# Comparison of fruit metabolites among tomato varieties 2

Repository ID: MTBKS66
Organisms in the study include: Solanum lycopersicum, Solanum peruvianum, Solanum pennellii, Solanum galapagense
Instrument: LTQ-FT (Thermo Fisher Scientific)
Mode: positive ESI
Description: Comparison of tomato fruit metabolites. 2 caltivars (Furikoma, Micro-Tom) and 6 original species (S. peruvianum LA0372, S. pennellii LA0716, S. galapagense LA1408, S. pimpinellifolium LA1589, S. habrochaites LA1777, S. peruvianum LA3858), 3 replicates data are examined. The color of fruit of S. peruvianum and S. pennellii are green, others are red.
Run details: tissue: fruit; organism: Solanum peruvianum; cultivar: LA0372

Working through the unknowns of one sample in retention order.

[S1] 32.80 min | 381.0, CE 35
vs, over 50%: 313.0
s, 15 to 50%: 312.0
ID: Reads as inorganic or metal-containing ion. This scan alone may not settle the call.

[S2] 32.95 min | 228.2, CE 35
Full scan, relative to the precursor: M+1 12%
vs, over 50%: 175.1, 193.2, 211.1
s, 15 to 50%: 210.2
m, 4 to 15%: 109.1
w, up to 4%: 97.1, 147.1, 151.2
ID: Tentative composition C13H26NO2+. This scan alone may not settle the call.

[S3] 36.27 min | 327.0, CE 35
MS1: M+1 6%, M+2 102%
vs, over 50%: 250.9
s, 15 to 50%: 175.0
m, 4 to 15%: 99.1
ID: Reads as inorganic or metal-containing ion. This scan alone may not settle the call.

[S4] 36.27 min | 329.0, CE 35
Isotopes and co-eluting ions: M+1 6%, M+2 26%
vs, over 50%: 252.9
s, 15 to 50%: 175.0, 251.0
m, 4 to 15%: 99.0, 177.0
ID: Reads as inorganic or metal-containing ion.

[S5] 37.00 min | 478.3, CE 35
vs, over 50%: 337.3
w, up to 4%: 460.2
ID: Tentative composition C23H45NO7P+. This scan alone may not settle the call.

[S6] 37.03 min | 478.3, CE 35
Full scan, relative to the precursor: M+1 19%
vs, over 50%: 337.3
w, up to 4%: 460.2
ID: Tentative composition C23H45NO7P+. This scan alone may not settle the call.

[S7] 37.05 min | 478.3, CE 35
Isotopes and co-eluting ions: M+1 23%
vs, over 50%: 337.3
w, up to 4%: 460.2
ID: Tentatively the lipid LPE 18:2 (C23H44NO7P, [M+H]+). This scan alone may not settle the call.

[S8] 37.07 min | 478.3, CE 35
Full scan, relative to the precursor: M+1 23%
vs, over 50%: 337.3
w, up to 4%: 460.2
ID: Tentative composition C23H45NO7P+. This scan alone may not settle the call.

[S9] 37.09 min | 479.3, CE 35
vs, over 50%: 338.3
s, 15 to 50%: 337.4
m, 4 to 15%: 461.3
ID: Tentatively the lipid LPE 18:2 (C23H44NO7P, [M+H]+). The selected precursor is its M+1 isotope peak.

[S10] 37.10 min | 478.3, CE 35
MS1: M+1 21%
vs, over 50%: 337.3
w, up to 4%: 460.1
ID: Tentative composition C23H45NO7P+. This scan alone may not settle the call.

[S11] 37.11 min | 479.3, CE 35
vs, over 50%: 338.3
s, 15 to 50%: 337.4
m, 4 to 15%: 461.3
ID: Tentative composition C23H45NO7P+. The selected precursor is its M+1 isotope peak.

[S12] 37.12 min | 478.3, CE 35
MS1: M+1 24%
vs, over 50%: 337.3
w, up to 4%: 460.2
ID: Tentative composition C23H45NO7P+. This scan alone may not settle the call.

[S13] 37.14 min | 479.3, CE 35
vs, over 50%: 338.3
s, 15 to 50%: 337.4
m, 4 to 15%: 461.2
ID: Tentative composition C23H45NO7P+. The selected precursor is its M+1 isotope peak.

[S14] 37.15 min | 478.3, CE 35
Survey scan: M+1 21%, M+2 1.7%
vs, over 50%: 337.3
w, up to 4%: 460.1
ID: Tentative composition C23H45NO7P+. This scan alone may not settle the call.

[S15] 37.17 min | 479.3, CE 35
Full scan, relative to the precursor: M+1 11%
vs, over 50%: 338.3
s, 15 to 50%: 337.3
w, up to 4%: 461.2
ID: Tentatively the lipid LPE 18:2 (C23H44NO7P, [M+H]+). The selected precursor is its M+1 isotope peak.

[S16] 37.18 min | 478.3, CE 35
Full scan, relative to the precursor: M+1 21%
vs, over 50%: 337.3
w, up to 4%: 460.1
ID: Tentative composition C23H45NO7P+. This scan alone may not settle the call.

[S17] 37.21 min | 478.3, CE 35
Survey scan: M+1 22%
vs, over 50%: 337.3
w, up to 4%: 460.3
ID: Tentative composition C23H45NO7P+. This scan alone may not settle the call.

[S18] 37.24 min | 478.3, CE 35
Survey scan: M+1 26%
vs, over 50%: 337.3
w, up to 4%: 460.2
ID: Tentative composition C23H45NO7P+. This scan alone may not settle the call.

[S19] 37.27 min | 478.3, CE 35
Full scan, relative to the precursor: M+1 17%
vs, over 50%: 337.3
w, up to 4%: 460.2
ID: Tentative composition C23H45NO7P+. This scan alone may not settle the call.

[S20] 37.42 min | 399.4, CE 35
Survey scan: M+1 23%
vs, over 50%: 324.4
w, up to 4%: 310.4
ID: Tentative composition C24H51N2O2+. This scan alone may not settle the call.

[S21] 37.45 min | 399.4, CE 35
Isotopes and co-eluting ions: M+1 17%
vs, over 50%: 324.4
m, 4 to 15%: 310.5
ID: Tentative composition C24H51N2O2+. This scan alone may not settle the call.

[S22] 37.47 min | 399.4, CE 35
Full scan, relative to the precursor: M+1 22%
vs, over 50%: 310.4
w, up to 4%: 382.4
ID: Tentative composition C24H51N2O2+. This scan alone may not settle the call.

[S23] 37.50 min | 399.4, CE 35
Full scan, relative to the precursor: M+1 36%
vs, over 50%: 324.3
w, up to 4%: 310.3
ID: Tentative composition C24H51N2O2+.

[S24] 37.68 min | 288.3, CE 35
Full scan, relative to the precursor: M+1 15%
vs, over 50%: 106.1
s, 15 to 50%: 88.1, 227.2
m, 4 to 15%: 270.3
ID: Tentative composition C16H34NO3+. This scan alone may not settle the call.

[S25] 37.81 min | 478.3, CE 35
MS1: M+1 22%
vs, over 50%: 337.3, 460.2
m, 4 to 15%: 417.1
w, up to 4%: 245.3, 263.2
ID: Tentative composition C23H45NO7P+. This scan alone may not settle the call.

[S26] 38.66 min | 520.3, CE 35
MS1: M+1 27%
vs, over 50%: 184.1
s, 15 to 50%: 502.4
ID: Tentative composition C26H51NO7P+. This scan alone may not settle the call.

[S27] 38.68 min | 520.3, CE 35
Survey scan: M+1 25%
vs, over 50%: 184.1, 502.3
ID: Tentative composition C26H51NO7P+. This scan alone may not settle the call.

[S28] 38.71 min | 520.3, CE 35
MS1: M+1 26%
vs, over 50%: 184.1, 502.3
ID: Tentative composition C26H51NO7P+.

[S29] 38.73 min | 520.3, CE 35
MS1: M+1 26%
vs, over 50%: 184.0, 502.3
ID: Tentative composition C26H51NO7P+. This scan alone may not settle the call.

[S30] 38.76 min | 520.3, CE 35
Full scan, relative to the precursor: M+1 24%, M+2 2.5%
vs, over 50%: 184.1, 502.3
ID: Tentative composition C26H51NO7P+. This scan alone may not settle the call.

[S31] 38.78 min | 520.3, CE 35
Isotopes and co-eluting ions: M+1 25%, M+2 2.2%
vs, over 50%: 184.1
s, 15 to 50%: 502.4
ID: Tentative composition C26H51NO7P+.

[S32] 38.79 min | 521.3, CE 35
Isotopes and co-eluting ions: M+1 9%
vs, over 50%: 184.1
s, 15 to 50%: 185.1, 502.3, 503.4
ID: Tentatively the lipid LPC 18:2 (C26H50NO7P, [M+H]+). The selected precursor is its M+1 isotope peak.

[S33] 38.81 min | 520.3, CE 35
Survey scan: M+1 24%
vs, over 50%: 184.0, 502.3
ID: Tentatively the lipid LPC 18:2 (C26H50NO7P, [M+H]+). This scan alone may not settle the call.

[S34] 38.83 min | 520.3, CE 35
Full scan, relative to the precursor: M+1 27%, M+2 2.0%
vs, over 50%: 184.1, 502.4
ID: Tentatively the lipid LPC 18:2 (C26H50NO7P, [M+H]+). This scan alone may not settle the call.
